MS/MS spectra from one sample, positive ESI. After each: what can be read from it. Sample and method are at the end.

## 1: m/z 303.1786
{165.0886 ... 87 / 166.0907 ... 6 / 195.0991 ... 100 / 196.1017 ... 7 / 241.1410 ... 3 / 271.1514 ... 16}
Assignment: The ion is C11H23N6O4+. (p = 0.90). Eluted at 5.0 min.
Annotated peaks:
  271.1514 C10H19N6O3+ (CH4O lost)
  165.0886 C6H9N6+

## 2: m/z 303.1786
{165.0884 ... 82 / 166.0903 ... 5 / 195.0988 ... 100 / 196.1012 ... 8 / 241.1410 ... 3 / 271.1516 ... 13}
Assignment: The ion is C11H23N6O4+. Eluted at 5.0 min.

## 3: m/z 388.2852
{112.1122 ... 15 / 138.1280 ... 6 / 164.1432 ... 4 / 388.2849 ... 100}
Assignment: The ion is C24H38NO3+. This scan alone may not settle the call. (p = 0.95). Eluted at 5.8 min.
Annotated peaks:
  388.2849 C24H38NO3+ (precursor)
  164.1432 C11H18N+
  138.1280 C9H16N+
  112.1122 C7H14N+

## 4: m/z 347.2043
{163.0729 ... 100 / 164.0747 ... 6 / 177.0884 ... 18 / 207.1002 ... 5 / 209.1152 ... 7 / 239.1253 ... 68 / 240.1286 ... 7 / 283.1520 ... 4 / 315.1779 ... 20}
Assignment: [M+H]+ of C13H26N6O5; best candidate, uncertain: COCNc1nc(N(COC)COC)nc(N(COC)COC)n1. Likely class: Triazines. (p = 0.69). Eluted at 5.9 min.
Structure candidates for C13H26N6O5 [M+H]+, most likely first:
  0.69 COCNc1nc(N(COC)COC)nc(N(COC)COC)n1
  0.31 other
Annotated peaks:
  315.1779 C12H23N6O4+ (CH4O lost)
  239.1253 C11H17N3O3+•
  177.0884 C7H9N6+
  163.0729 C6H7N6+

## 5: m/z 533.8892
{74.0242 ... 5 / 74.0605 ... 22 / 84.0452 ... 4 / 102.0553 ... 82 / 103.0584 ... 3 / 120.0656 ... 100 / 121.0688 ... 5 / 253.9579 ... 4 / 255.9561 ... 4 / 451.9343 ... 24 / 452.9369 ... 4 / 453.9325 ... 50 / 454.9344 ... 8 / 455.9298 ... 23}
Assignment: Precursor loses SO3 to 453.9325. Low-mass fragments fit 120.0656 C4H10NO3+, 102.0553 C4H8NO2+, 74.0605 C3H8NO+. Eluted at 6.5 min.

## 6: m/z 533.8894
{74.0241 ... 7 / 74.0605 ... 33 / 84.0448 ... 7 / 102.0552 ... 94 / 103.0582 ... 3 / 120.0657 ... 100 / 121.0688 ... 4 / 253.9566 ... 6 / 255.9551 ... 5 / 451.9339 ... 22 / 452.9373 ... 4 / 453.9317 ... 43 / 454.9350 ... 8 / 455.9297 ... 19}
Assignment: Precursor loses SO3 to 453.9317. Low-mass fragments fit 120.0657 C4H10NO3+, 102.0552 C4H8NO2+, 84.0448 C4H6NO+, 74.0605 C3H8NO+, 74.0241 C2H4NO2+. Eluted at 6.5 min.

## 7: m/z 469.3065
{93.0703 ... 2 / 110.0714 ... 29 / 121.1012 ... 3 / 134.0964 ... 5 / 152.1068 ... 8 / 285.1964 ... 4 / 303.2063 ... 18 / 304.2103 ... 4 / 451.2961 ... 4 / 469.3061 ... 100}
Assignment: Precursor loses H2O to 451.2961. Low-mass fragments fit 152.1068 C9H14NO+, 134.0964 C9H12N+, 121.1012 C9H13+, 110.0714 C5H8N3+, 93.0703 C7H9+. Possible markers: 110.0714 (histidine immonium). Eluted at 6.7 min.

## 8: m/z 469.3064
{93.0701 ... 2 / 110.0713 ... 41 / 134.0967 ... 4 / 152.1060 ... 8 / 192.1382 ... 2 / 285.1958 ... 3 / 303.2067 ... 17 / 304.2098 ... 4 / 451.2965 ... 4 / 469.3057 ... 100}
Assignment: Low-mass fragments fit 134.0967 C9H12N+, 110.0713 C5H8N3+, 93.0701 C7H9+. Possible markers: 110.0713 (histidine immonium). Eluted at 6.8 min.

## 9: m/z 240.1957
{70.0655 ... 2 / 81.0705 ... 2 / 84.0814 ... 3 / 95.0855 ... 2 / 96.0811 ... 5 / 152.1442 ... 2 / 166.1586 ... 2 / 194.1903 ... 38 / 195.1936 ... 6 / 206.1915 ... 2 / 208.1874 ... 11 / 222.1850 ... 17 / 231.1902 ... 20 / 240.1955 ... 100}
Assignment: Best ion formula, uncertain: C14H26NO2+. (p = 0.66). Eluted at 6.8 min.
Annotated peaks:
  240.1955 C14H26NO2+ (precursor)
  222.1850 C14H24NO+ (H2O lost)
  194.1903 C13H24N+ (CH2O2 lost)
  166.1586 C11H20N+ (C3H6O2 lost)
  152.1442 C10H18N+ (C4H8O2 lost)
  96.0811 C6H10N+
  95.0855 C7H11+
  84.0814 C5H10N+
  81.0705 C6H9+
  70.0655 C4H8N+

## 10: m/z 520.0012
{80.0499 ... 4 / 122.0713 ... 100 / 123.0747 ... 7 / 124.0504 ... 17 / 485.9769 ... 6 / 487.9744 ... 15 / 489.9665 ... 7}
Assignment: Precursor loses CH4O to 487.9744. Low-mass fragments fit 124.0504 C5H6N3O+, 122.0713 C6H8N3+. Eluted at 6.8 min.

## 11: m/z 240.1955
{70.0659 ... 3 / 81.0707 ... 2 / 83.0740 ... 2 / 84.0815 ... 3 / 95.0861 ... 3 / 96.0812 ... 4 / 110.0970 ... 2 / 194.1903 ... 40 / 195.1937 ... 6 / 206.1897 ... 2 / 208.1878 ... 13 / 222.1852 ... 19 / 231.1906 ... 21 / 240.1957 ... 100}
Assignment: Best ion formula, uncertain: C14H26NO2+. (p = 0.66). Eluted at 6.9 min.
Annotated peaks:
  240.1957 C14H26NO2+ (precursor)
  222.1852 C14H24NO+ (H2O lost)
  194.1903 C13H24N+ (CH2O2 lost)
  110.0970 C7H12N+
  96.0812 C6H10N+
  95.0861 C7H11+
  84.0815 C5H10N+
  81.0707 C6H9+
  70.0659 C4H8N+

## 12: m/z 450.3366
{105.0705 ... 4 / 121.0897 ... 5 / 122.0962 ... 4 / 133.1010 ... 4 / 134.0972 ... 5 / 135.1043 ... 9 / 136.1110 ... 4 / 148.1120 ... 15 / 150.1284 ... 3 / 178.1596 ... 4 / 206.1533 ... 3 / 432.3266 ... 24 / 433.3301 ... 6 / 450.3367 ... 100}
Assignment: Best ion formula, uncertain: C30H44NO2+. (p = 0.59). Eluted at 7.1 min.
Annotated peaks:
  450.3367 C30H44NO2+ (precursor)
  432.3266 C30H42NO+ (H2O lost)
  206.1533 C13H20NO+
  178.1596 C12H20N+
  150.1284 C10H16N+
  148.1120 C10H14N+
  135.1043 C9H13N+•
  134.0972 C9H12N+
  133.1010 C10H13+
  122.0962 C8H12N+
  105.0705 C8H9+

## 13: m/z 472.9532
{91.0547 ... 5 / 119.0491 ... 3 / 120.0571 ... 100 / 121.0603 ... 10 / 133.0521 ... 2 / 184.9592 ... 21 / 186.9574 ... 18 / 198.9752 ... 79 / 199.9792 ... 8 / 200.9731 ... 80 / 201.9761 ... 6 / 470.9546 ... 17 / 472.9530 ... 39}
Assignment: Reads as inorganic or metal-containing ion. (p = 0.80). Eluted at 7.3 min.

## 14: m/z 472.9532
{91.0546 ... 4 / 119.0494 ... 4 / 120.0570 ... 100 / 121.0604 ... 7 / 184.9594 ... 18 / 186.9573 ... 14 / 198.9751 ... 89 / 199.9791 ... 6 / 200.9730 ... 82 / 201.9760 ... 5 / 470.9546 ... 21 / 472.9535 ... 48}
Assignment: Reads as inorganic or metal-containing ion. (p = 0.80). Eluted at 7.4 min.

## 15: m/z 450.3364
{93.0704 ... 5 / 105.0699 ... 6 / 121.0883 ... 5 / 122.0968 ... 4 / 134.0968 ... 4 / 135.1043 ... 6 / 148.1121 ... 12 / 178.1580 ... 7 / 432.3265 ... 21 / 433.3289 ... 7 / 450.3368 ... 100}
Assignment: Best ion formula, uncertain: C30H44NO2+. (p = 0.59). Eluted at 7.4 min.
Annotated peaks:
  450.3368 C30H44NO2+ (precursor)
  432.3265 C30H42NO+ (H2O lost)
  178.1580 C12H20N+
  148.1121 C10H14N+
  135.1043 C9H13N+•
  134.0968 C9H12N+
  122.0968 C8H12N+
  121.0883 C8H11N+•
  105.0699 C8H9+
  93.0704 C7H9+

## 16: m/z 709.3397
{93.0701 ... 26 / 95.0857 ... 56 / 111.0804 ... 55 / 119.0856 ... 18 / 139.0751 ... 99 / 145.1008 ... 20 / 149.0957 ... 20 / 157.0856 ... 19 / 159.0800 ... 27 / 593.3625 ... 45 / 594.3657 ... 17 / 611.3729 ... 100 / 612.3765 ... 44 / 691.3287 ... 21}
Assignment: Precursor loses H2O to 691.3287. Low-mass fragments fit 145.1008 C11H13+, 119.0856 C9H11+, 111.0804 C7H11O+, 95.0857 C7H11+, 93.0701 C7H9+. Eluted at 8.7 min.

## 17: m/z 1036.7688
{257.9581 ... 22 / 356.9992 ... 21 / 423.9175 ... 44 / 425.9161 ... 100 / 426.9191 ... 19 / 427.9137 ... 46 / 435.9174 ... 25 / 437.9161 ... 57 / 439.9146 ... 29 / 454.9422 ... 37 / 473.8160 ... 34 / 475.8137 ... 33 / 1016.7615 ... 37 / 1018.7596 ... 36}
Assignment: Precursor loses H2O to 1018.7596, HF to 1016.7615. Eluted at 9.0 min.

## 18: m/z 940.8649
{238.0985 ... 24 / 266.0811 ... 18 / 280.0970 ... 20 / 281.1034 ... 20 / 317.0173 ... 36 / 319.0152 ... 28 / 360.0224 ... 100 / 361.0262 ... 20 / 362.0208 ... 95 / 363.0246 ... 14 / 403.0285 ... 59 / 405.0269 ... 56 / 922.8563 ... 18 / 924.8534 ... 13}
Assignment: Precursor loses H2O to 922.8563. Eluted at 9.1 min.

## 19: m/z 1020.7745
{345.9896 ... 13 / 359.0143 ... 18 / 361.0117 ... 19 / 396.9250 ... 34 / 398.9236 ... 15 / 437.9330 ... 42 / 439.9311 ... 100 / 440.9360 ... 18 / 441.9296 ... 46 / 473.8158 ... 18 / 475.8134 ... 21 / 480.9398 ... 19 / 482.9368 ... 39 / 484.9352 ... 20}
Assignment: Not annotated. Eluted at 9.7 min.

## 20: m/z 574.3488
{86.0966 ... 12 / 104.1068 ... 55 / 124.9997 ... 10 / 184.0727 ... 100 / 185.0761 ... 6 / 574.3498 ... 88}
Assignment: Best ion formula, uncertain: C29H53NO8P+. Eluted at 9.8 min.
Annotated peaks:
  574.3498 C29H53NO8P+ (precursor)
  184.0727 C5H15NO4P+
  124.9997 C2H6O4P+
  104.1068 C5H14NO+
  86.0966 C5H12N+

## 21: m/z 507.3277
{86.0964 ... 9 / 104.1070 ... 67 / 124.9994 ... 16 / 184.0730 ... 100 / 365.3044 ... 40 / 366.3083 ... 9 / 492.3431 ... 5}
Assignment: Low-mass fragments fit 104.1070 C5H14NO+, 86.0964 C5H12N+. Possible markers: 104.1070 (choline). Eluted at 11.0 min.

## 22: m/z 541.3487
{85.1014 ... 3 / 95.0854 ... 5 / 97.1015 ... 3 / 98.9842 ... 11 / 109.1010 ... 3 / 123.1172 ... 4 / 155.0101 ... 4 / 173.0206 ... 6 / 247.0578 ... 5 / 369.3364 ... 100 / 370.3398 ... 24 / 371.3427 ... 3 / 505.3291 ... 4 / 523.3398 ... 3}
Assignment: Probably LPG 20:0, C26H53O9P, as [M+H]+. (p = 0.78). Eluted at 12.0 min.
Annotated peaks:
  369.3364 C23H45O3+
  247.0578 C6H16O8P+
  173.0206 C3H10O6P+
  98.9842 H4O4P+
  95.0854 C7H11+

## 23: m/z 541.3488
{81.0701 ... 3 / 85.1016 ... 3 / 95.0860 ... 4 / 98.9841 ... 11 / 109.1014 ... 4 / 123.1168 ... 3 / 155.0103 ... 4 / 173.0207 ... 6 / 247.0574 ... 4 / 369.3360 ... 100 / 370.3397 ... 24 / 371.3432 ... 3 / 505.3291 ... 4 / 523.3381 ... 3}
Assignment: Probably LPG 20:0, C26H53O9P, as [M+H]+. (p = 0.78). Eluted at 12.1 min.
Annotated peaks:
  369.3360 C23H45O3+
  173.0207 C3H10O6P+
  109.1014 C8H13+
  98.9841 H4O4P+
  95.0860 C7H11+

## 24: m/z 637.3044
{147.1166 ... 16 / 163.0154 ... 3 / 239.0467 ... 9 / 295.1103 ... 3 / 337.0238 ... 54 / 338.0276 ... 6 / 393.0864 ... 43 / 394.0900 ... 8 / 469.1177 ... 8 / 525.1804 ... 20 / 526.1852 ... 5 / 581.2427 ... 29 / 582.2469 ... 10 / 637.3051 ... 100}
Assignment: Best ion formula, uncertain: C33H51O8P2+. (p = 0.58). Eluted at 15.0 min.
Structure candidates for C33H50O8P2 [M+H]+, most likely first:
  0.47 CC(C)(C)c1ccc(OP2(=O)OCC3(CO2)COP(=O)(Oc2ccc(C(C)(C)C)cc2C(C)(C)C)OC3)c(C(C)(C)C)c1
  0.53 other
Annotated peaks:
  637.3051 C33H51O8P2+ (precursor)
  581.2427 C29H43O8P2+ (C4H8 lost)
  525.1804 C25H35O8P2+
  469.1177 C21H27O8P2+
  393.0864 C15H23O8P2+
  337.0238 C11H15O8P2+
  239.0467 C11H12O4P+
  163.0154 C5H8O4P+
  147.1166 C11H15+

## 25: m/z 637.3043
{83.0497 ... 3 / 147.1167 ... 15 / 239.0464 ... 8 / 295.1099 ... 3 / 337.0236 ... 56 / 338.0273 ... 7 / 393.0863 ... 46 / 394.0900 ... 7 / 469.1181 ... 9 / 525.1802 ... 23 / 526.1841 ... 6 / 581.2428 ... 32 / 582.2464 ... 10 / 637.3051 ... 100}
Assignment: Best ion formula, uncertain: C33H51O8P2+. (p = 0.58). Eluted at 15.0 min.
Structure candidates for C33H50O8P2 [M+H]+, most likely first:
  0.47 CC(C)(C)c1ccc(OP2(=O)OCC3(CO2)COP(=O)(Oc2ccc(C(C)(C)C)cc2C(C)(C)C)OC3)c(C(C)(C)C)c1
  0.53 other
Annotated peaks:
  637.3051 C33H51O8P2+ (precursor)
  581.2428 C29H43O8P2+ (C4H8 lost)
  525.1802 C25H35O8P2+
  469.1181 C21H27O8P2+
  393.0863 C15H23O8P2+
  337.0236 C11H15O8P2+
  295.1099 C15H20O4P+
  239.0464 C11H12O4P+
  147.1167 C11H15+
  83.0497 C5H7O+

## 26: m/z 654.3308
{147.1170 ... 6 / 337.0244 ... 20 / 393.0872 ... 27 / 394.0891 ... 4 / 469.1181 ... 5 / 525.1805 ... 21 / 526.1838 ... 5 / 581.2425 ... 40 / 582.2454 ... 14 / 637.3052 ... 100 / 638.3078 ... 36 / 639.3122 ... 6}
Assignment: Best ion formula, uncertain: C33H54NO8P2+. The call may need more than this one scan. (p = 0.68). Eluted at 15.0 min.
Structure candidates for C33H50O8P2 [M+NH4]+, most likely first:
  0.34 CC(C)(C)c1ccc(OP2(=O)OCC3(CO2)COP(=O)(Oc2ccc(C(C)(C)C)cc2C(C)(C)C)OC3)c(C(C)(C)C)c1
  0.66 other
Annotated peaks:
  637.3052 C33H51O8P2+ (NH3 lost)
  581.2425 C29H43O8P2+ (C4H11N lost)
  525.1805 C25H35O8P2+
  469.1181 C21H27O8P2+
  393.0872 C15H23O8P2+
  147.1170 C11H15+

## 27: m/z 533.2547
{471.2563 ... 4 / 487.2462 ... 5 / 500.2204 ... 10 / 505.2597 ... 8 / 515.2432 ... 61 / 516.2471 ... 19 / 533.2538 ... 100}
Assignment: Likely formula C33H32N4O3 ([M+H]+, ion C33H33N4O3+). Likely class: Tetrapyrroles and derivatives. (p = 0.78). Eluted at 15.1 min.
Annotated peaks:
  533.2538 C33H33N4O3+ (precursor)
  515.2432 C33H31N4O2+ (H2O lost)
  505.2597 C32H33N4O2+ (CO lost)
  500.2204 C32H28N4O2+•
  471.2563 C32H31N4+ (CH2O3 lost)

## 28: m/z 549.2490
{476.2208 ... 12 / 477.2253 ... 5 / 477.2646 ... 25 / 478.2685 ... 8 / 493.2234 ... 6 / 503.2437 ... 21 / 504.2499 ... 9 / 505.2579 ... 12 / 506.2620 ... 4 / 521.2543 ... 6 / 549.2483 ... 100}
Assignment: Likely formula C33H32N4O4 ([M+H]+, ion C33H33N4O4+). Likely class: Tetrapyrroles and derivatives. (p = 0.79). Eluted at 15.2 min.
Structure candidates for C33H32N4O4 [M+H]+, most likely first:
  0.10 C=Cc1c(C)c2cc3nc4c5c6nc(cc7[nH]c(cc1[nH]2)c(C)c7CC)C(C)=C6C(=O)OC5(O)C(=O)CCC4C3C
  0.09 C=CC1=C(C)c2cc3[nH]c(c4c5[nH]c(cc6nc(cc1n2)C(C)=C6CC)c(C)c5C(=O)OC4=O)C(CCC=O)C3C (in silico)
  0.81 other
Annotated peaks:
  549.2483 C33H33N4O4+ (precursor)
  521.2543 C32H33N4O3+ (CO lost)
  505.2579 C32H33N4O2+ (CO2 lost)
  503.2437 C32H31N4O2+ (CH2O2 lost)
  493.2234 C30H29N4O3+ (C3H4O lost)
  477.2646 C31H33N4O+ (C2O3 lost)
  476.2208 C32H30NO3+ (CH3N3O lost)

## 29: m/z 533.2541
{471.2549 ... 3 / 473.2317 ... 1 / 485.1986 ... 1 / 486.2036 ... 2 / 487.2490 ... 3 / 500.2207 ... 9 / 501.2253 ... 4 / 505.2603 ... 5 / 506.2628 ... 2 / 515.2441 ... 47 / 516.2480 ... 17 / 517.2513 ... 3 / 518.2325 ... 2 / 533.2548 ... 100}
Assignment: Best ion formula, uncertain: C33H33N4O3+. (p = 0.60). Eluted at 15.3 min.
Annotated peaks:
  533.2548 C33H33N4O3+ (precursor)
  515.2441 C33H31N4O2+ (H2O lost)
  505.2603 C32H33N4O2+ (CO lost)
  500.2207 C32H28N4O2+•
  487.2490 C32H31N4O+ (CH2O2 lost)
  471.2549 C32H31N4+ (CH2O3 lost)

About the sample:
Sample origin: Ianthella (sponge)
Material: frozen sponge tissue
Method: C18 reversed phase, positive ESI, Bruker ImpactII Qq-TOF
Extract: dichloromethane-methanol (1:1)
Setting: Guam
Title: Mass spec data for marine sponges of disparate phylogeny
